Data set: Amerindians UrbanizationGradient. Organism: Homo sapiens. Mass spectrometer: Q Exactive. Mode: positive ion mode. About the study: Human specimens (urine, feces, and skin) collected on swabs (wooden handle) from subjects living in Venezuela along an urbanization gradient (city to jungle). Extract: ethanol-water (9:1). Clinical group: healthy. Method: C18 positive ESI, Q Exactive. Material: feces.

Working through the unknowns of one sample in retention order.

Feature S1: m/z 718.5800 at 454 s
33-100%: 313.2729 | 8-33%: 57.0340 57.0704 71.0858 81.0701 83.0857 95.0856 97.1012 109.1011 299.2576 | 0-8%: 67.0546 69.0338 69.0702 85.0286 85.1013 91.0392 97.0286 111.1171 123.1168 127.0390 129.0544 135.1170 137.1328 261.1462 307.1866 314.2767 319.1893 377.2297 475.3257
By mass alone: 123.1168 C9H15+, 111.1171 C8H15+, 109.1011 C8H13+, 97.1012 C7H13+, 95.0856 C7H11+, 85.1013 C6H13+, 85.0286 C4H5O2+, 83.0857 C6H11+, 81.0701 C6H9+, 71.0858 C5H11+, 69.0702 C5H9+, 57.0704 C4H9+, 57.0340 C3H5O+.

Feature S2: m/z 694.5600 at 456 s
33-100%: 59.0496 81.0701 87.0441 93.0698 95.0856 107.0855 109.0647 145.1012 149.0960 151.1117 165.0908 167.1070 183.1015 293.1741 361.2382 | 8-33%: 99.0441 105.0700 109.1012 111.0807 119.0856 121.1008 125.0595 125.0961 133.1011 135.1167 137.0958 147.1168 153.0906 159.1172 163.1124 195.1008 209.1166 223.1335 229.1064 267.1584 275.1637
Tentative formulas, best first: C41H76NO7+ (100% of fragment height). Top candidate: [M+H]+ of C41H75NO7. Under C41H76NO7+: peaks explained: 361.2382 C22H33O4+, 293.1741 C17H25O4+, 275.1637 C17H23O3+, 267.1584 C15H23O4+, 229.1064 C11H17O5+, 223.1335 C13H19O3+, 209.1166 C12H17O3+, 195.1008 C11H15O3+, 183.1015 C10H15O3+, 167.1070 C10H15O2+, 165.0908 C10H13O2+, 163.1124 C11H15O+, 159.1172 C12H15+, 153.0906 C9H13O2+, 151.1117 C10H15O+, 147.1168 C11H15+, 145.1012 C11H13+, 137.0958 C9H13O+, 125.0595 C7H9O2+, 119.0856 C9H11+, 111.0807 C7H11O+, 109.1012 C8H13+, 109.0647 C7H9O+, 107.0855 C8H11+, 105.0700 C8H9+, 99.0441 C5H7O2+, 95.0856 C7H11+, 93.0698 C7H9+, 87.0441 C4H7O2+, 81.0701 C6H9+, 59.0496 C3H7O+.

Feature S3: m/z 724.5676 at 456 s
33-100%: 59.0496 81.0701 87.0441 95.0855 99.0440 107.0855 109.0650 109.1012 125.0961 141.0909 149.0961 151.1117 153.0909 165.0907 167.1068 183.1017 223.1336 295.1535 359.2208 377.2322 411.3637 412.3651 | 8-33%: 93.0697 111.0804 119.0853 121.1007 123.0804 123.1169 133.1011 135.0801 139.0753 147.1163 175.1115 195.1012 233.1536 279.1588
By mass alone: 147.1163 C11H15+, 123.1169 C9H15+, 119.0853 C9H11+, 109.1012 C8H13+, 107.0855 C8H11+, 95.0855 C7H11+, 93.0697 C7H9+, 87.0441 C4H7O2+, 81.0701 C6H9+, 59.0496 C3H7O+. Tentative formulas, best first: C40H79NNaO8+ (95% of fragment height).

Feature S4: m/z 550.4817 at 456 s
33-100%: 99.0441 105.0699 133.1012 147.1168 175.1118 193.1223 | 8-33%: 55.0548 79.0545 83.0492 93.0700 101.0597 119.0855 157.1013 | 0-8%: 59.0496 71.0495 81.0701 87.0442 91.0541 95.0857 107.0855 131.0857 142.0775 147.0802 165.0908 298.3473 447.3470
Tentative formulas, best first: C34H64NO4+ (97% of fragment height). Under C34H64NO4+: fragments: 298.3473 C20H44N+, 193.1223 C12H17O2+, 175.1118 C12H15O+, 157.1013 C12H13+, 147.1168 C11H15+, 119.0855 C9H11+, 107.0855 C8H11+, 105.0699 C8H9+, 101.0597 C5H9O2+, 99.0441 C5H7O2+, 95.0857 C7H11+, 93.0700 C7H9+, 87.0442 C4H7O2+, 83.0492 C5H7O+, 79.0545 C6H7+, 71.0495 C4H7O+, 59.0496 C3H7O+, 55.0548 C4H7+.

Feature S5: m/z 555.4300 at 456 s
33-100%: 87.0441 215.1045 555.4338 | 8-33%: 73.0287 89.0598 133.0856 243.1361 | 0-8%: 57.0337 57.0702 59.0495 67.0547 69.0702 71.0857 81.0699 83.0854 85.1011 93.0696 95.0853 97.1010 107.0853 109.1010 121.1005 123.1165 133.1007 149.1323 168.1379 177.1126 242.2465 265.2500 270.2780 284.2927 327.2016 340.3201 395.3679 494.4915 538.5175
Best ion formula, uncertain: C28H60NO9+. The selected precursor is its M+1 isotope peak. Estimated probability 0.72.

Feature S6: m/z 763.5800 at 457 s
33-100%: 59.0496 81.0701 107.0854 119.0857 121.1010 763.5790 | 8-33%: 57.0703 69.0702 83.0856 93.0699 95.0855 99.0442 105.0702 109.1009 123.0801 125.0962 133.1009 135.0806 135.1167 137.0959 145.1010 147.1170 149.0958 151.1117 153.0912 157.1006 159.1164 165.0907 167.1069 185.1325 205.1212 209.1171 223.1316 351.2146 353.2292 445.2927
By mass alone: 159.1164 C12H15+, 157.1006 C12H13+, 147.1170 C11H15+, 145.1010 C11H13+, 119.0857 C9H11+, 109.1009 C8H13+, 107.0854 C8H11+, 105.0702 C8H9+, 95.0855 C7H11+, 93.0699 C7H9+, 83.0856 C6H11+, 81.0701 C6H9+, 69.0702 C5H9+, 59.0496 C3H7O+, 57.0703 C4H9+.

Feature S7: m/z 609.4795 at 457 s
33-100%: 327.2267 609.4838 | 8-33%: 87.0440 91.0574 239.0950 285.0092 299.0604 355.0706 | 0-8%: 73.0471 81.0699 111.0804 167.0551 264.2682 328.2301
By mass alone: 87.0440 C4H7O2+, 81.0699 C6H9+.

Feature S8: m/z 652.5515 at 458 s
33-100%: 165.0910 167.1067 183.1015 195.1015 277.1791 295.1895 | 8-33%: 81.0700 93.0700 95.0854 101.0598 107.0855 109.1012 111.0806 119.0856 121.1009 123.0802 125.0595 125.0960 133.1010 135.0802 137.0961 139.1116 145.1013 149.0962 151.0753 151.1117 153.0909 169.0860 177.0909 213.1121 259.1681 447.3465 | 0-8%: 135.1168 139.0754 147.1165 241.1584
Best ion formula, uncertain: C39H74NO6+. Estimated probability 0.56.
Fragment ions: 295.1895 C17H27O4+; 277.1791 C17H25O3+; 259.1681 C17H23O2+; 241.1584 C17H21O+; 213.1121 C11H17O4+; 195.1015 C11H15O3+; 183.1015 C10H15O3+; 177.0909 C11H13O2+; 169.0860 C9H13O3+; 167.1067 C10H15O2+; 165.0910 C10H13O2+; 153.0909 C9H13O2+; 151.1117 C10H15O+; 151.0753 C9H11O2+; 147.1165 C11H15+; 145.1013 C11H13+; 139.1116 C9H15O+; 139.0754 C8H11O2+; 137.0961 C9H13O+; 125.0595 C7H9O2+; 119.0856 C9H11+; 111.0806 C7H11O+; 109.1012 C8H13+; 107.0855 C8H11+; 101.0598 C5H9O2+; 95.0854 C7H11+; 93.0700 C7H9+; 81.0700 C6H9+

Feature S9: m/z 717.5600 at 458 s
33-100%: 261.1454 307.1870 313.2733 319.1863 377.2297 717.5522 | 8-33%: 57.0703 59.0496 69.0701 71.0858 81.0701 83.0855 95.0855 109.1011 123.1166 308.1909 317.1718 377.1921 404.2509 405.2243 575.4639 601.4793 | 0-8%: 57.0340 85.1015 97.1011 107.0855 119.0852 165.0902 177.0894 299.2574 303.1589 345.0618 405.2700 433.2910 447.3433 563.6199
By mass alone: 123.1166 C9H15+, 119.0852 C9H11+, 109.1011 C8H13+, 107.0855 C8H11+, 97.1011 C7H13+, 95.0855 C7H11+, 85.1015 C6H13+, 83.0855 C6H11+, 81.0701 C6H9+, 71.0858 C5H11+, 69.0701 C5H9+, 59.0496 C3H7O+, 57.0703 C4H9+, 57.0340 C3H5O+. Tentative formulas, best first: C39H77N2O9+ (97% of fragment height).

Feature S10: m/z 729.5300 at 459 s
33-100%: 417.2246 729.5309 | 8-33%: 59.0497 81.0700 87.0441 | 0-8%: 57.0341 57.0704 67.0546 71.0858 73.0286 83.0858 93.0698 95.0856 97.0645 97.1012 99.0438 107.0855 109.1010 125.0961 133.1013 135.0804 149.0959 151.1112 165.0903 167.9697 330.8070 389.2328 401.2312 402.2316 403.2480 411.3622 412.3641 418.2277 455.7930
By mass alone: 109.1010 C8H13+, 93.0698 C7H9+, 87.0441 C4H7O2+, 81.0700 C6H9+, 59.0497 C3H7O+, 57.0341 C3H5O+. Tentative formulas, best first: C44H73O8+ (90% of fragment height).

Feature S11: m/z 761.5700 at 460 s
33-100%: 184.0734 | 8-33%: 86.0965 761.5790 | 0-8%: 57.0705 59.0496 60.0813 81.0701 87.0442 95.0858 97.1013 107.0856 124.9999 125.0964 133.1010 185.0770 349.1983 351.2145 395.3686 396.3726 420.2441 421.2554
By mass alone: 86.0965 C5H12N+, 81.0701 C6H9+.

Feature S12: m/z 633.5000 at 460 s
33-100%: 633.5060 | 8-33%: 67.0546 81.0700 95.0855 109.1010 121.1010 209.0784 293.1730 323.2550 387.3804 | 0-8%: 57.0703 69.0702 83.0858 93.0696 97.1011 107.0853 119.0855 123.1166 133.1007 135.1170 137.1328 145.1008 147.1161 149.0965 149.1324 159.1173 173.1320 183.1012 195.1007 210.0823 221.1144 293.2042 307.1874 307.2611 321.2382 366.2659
By mass alone: 173.1320 C13H17+, 159.1173 C12H15+, 149.1324 C11H17+, 147.1161 C11H15+, 145.1008 C11H13+, 137.1328 C10H17+, 123.1166 C9H15+, 119.0855 C9H11+, 109.1010 C8H13+, 107.0853 C8H11+, 97.1011 C7H13+, 95.0855 C7H11+, 93.0696 C7H9+, 83.0858 C6H11+, 81.0700 C6H9+, 69.0702 C5H9+, 67.0546 C5H7+, 57.0703 C4H9+.

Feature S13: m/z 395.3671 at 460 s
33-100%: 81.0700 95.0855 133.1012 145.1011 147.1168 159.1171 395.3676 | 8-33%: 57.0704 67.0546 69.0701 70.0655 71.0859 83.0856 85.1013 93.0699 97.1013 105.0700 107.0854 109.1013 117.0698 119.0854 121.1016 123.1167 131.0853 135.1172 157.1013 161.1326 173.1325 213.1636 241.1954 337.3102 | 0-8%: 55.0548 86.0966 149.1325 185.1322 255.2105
By mass alone: 173.1325 C13H17+, 161.1326 C12H17+, 159.1171 C12H15+, 157.1013 C12H13+, 149.1325 C11H17+, 147.1168 C11H15+, 145.1011 C11H13+, 131.0853 C10H11+, 123.1167 C9H15+, 119.0854 C9H11+, 117.0698 C9H9+, 109.1013 C8H13+, 107.0854 C8H11+, 105.0700 C8H9+, 97.1013 C7H13+, 95.0855 C7H11+, 93.0699 C7H9+, 86.0966 C5H12N+, 85.1013 C6H13+, 83.0856 C6H11+, 81.0700 C6H9+, 71.0859 C5H11+, 70.0655 C4H8N+, 69.0701 C5H9+, 67.0546 C5H7+, 57.0704 C4H9+, 55.0548 C4H7+. Commonly read as 70.0655 (proline immonium), though other structures fit.

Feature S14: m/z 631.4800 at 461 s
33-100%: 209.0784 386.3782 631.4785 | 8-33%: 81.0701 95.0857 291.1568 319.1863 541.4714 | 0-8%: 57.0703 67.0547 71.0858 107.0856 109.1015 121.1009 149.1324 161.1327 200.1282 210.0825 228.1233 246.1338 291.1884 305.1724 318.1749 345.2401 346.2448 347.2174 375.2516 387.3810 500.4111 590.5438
By mass alone: 109.1015 C8H13+, 95.0857 C7H11+, 81.0701 C6H9+.

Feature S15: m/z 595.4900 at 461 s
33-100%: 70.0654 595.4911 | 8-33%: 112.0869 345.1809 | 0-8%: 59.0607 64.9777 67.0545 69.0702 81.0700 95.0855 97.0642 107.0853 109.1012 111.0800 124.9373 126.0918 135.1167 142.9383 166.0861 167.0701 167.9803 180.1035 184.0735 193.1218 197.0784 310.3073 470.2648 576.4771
By mass alone: 95.0855 C7H11+, 81.0700 C6H9+, 70.0654 C4H8N+, 69.0702 C5H9+. Commonly read as 70.0654 (proline immonium), though other structures fit.

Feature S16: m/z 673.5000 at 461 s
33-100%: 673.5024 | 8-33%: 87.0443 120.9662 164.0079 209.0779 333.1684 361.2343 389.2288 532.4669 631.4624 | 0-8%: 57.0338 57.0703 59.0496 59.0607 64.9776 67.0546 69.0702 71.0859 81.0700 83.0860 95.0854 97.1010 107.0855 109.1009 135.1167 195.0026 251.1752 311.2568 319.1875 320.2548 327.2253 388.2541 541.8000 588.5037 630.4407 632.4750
By mass alone: 109.1009 C8H13+, 107.0855 C8H11+, 97.1010 C7H13+, 95.0854 C7H11+, 87.0443 C4H7O2+, 83.0860 C6H11+, 81.0700 C6H9+, 71.0859 C5H11+, 69.0702 C5H9+, 67.0546 C5H7+, 59.0607 C2H7N2+, 59.0496 C3H7O+, 57.0703 C4H9+, 57.0338 C3H5O+.
